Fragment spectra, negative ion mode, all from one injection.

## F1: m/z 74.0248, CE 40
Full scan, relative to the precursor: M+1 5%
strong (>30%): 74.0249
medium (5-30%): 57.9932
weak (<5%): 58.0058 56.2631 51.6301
[M-H]- of C2H5NO2; a weak lead is Acetohydroxamic acid, CC(=O)NO or something close to it. Estimated probability 0.51. Eluted at 815 s.
Fragment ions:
  74.0249 precursor
  57.9932 CNO2- (loss of CH4)
Possible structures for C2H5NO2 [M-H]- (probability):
  Acetohydroxamic acid, CC(=O)NO (24%)
  not listed (76%)

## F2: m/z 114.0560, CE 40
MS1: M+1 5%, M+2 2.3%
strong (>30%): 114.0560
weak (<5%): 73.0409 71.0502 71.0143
Likely formula C5H9NO2 ([M-H]-, ion C5H8NO2-). This scan alone may not settle the call. Estimated probability 0.83. Eluted at 817 s.
Fragment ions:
  114.0560 precursor
  71.0502 C4H7O- (loss of HNCO)
  71.0143 C3H3O2- (loss of C2H5N)

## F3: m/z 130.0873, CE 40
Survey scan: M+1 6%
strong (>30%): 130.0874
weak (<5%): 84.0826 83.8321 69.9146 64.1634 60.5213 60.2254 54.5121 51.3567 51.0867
Ion formula C6H12NO2-; adduct and structure open. This scan alone may not settle the call. Eluted at 818 s.

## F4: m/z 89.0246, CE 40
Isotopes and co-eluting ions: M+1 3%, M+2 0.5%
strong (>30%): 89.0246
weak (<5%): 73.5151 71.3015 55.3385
Ion formula C3H5O3-; adduct and structure open. Possibly formed in the source. Eluted at 818 s.

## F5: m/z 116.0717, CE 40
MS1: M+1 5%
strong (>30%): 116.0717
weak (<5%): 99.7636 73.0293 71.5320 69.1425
Ion formula C5H10NO2-; adduct and structure open. This scan alone may not settle the call. Eluted at 819 s.

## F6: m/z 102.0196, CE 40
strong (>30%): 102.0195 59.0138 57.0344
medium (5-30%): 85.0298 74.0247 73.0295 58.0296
Ion formula C3H4NO3-; adduct and structure open. Estimated probability 1.00. Eluted at 825 s.
Fragment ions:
  102.0195 precursor
  74.0247 C2H4NO2- (loss of CO)
  59.0138 C2H3O2- (loss of HNCO)
  58.0296 C2H4NO- (loss of CO2)

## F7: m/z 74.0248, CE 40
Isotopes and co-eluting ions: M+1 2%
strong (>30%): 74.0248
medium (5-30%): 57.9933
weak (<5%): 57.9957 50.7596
Ion formula C2H4NO2-; adduct and structure open. Estimated probability 0.95. Eluted at 827 s.
Fragment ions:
  74.0248 precursor
  57.9933 CNO2- (loss of CH4)

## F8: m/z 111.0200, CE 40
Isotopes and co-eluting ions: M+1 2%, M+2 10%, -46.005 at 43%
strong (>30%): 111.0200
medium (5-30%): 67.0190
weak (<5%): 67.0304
Ion formula C4H3N2O2-; adduct and structure open. Eluted at 829 s.

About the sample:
Organism: Mus musculus
MS platform: Thermo Q Exactive Orbitrap
Study design: Untargeted metabolomics of mouse tumor antigen-specific OT-1 T cells with chronic ATF4 expression, comparing two genotypes with four biological replicates each. The study examines how sustained ATF4 activity alters T cell mitochondrial and TCA cycle metabolism.
Extract: 80% methanol
Material: T cells
Run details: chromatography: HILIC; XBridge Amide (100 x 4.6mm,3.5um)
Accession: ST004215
